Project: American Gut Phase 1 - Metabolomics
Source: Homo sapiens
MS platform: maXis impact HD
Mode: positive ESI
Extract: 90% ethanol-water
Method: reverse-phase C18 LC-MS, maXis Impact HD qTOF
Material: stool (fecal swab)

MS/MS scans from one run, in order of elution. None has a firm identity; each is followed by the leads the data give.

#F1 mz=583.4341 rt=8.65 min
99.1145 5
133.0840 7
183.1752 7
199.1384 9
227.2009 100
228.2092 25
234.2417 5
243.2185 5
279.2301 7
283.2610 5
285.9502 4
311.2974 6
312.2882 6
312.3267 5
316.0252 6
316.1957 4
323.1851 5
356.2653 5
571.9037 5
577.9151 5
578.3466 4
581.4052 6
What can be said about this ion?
[M+K]+ of C32H64O6; a weak lead is 2-[2-[2-(2-dodecoxyethoxy)ethoxy]ethoxy]ethyl dodecanoate, CCCCCCCCCCCCOCCOCCOCCOCCOC(=O)CCCCCCCCCCC or something close to it. This scan alone may not settle the call.
Candidates for C32H64O6 [M+K]+, with the chance of each: 2-[2-[2-(2-dodecoxyethoxy)ethoxy]ethoxy]ethyl dodecanoate, CCCCCCCCCCCCOCCOCCOCCOCCOC(=O)CCCCCCCCCCC (69%) | something else (31%)

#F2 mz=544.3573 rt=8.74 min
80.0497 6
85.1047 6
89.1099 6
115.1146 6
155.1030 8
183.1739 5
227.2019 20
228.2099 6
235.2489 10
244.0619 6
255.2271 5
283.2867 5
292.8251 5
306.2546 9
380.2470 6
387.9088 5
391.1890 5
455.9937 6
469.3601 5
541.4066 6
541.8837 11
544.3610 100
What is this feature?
Fragments with one fitting formula: 80.0497 C5H6N+.

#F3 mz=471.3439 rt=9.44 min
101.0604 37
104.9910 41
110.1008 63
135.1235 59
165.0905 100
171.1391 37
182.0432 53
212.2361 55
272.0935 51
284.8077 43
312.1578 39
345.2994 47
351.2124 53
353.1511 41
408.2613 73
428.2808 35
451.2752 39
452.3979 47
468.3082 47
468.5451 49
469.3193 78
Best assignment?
Ion formula probably C30H47O4+. This scan alone may not settle the call.

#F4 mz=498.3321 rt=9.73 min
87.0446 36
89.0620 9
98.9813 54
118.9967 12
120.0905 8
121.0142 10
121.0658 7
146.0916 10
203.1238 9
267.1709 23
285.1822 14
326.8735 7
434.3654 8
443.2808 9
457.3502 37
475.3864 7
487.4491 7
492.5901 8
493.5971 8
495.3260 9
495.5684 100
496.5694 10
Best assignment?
Fragments with one fitting formula: 146.0916 C5H12N3O2+, 87.0446 C4H7O2+.
